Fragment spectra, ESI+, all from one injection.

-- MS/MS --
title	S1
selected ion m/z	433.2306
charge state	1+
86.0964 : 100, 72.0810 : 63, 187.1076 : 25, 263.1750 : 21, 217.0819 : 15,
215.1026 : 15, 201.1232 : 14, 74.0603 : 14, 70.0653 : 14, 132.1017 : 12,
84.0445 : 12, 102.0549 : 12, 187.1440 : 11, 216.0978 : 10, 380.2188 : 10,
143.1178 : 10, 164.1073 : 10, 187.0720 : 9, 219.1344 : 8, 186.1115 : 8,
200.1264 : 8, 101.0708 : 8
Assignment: Ion C18H33N4O8+, likely [M+H]+ of C18H32N4O8; structure open. This scan alone may not settle the call. Confidence 0.77. Eluted at 1.2 min.
Assigned peaks: 263.1750 C15H23N2O2+; 219.1344 C9H19N2O4+; 217.0819 C8H13N2O5+; 216.0978 C8H14N3O4+; 215.1026 C9H15N2O4+; 201.1232 C9H17N2O3+; 187.1440 C9H19N2O2+; 187.1076 C8H15N2O3+; 187.0720 C7H11N2O4+; 186.1115 C9H16NO3+; 164.1073 C10H14NO+; 143.1178 C7H15N2O+; 132.1017 C6H14NO2+; 102.0549 C4H8NO2+; 101.0708 C4H9N2O+; 86.0964 C5H12N+; 84.0445 C4H6NO+; 74.0603 C3H8NO+; 72.0810 C4H10N+; 70.0653 C4H8N+

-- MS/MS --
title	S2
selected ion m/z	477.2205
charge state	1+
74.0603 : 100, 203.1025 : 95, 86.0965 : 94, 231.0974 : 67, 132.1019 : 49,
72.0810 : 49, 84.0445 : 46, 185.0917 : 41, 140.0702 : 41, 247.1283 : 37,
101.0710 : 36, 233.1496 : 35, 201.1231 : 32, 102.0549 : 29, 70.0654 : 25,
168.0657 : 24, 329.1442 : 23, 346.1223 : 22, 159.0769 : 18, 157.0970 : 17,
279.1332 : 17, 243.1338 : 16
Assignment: Ion C19H33N4O10+, likely [M+H]+ of C19H32N4O10; structure open. Confidence 0.79. Eluted at 1.2 min.
Assigned peaks: 346.1223 C13H20N3O8+; 279.1332 C14H19N2O4+; 247.1283 C10H19N2O5+; 243.1338 C11H19N2O4+; 233.1496 C10H21N2O4+; 231.0974 C9H15N2O5+; 203.1025 C8H15N2O4+; 201.1231 C9H17N2O3+; 185.0917 C8H13N2O3+; 168.0657 C8H10NO3+; 159.0769 C6H11N2O3+; 157.0970 C7H13N2O2+; 140.0702 C7H10NO2+; 132.1019 C6H14NO2+; 102.0549 C4H8NO2+; 101.0710 C4H9N2O+; 86.0965 C5H12N+; 84.0445 C4H6NO+; 74.0603 C3H8NO+; 72.0810 C4H10N+; 70.0654 C4H8N+

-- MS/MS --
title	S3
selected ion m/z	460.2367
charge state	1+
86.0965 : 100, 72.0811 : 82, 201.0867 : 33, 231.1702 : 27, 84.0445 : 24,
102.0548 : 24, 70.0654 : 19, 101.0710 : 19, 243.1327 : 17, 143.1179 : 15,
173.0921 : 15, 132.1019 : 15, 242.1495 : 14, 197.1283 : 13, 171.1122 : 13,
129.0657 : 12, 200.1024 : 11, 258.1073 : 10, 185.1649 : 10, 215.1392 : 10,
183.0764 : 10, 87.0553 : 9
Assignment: Ion C19H34N5O8+, likely [M+H]+ of C19H33N5O8; structure open. Confidence 0.84. Eluted at 1.3 min.
Assigned peaks: 258.1073 C10H16N3O5+; 242.1495 C11H20N3O3+; 231.1702 C11H23N2O3+; 215.1392 C10H19N2O3+; 201.0867 C8H13N2O4+; 200.1024 C8H14N3O3+; 197.1283 C10H17N2O2+; 185.1649 C10H21N2O+; 183.0764 C8H11N2O3+; 173.0921 C7H13N2O3+; 171.1122 C8H15N2O2+; 143.1179 C7H15N2O+; 132.1019 C6H14NO2+; 129.0657 C5H9N2O2+; 102.0548 C4H8NO2+; 101.0710 C4H9N2O+; 87.0553 C3H7N2O+; 86.0965 C5H12N+; 84.0445 C4H6NO+; 72.0811 C4H10N+; 70.0654 C4H8N+

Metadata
Organism: Mus musculus
Mass spectrometer: Q Exactive
Study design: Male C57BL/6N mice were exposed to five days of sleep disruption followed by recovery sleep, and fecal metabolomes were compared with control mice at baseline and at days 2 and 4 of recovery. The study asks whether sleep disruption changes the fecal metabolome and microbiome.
Run details: material: feces; method: C18 UHPLC, Q Exactive, positive mode; strain: C57BL/6N
Study: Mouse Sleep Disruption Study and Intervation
Tags: Sleep Disruption
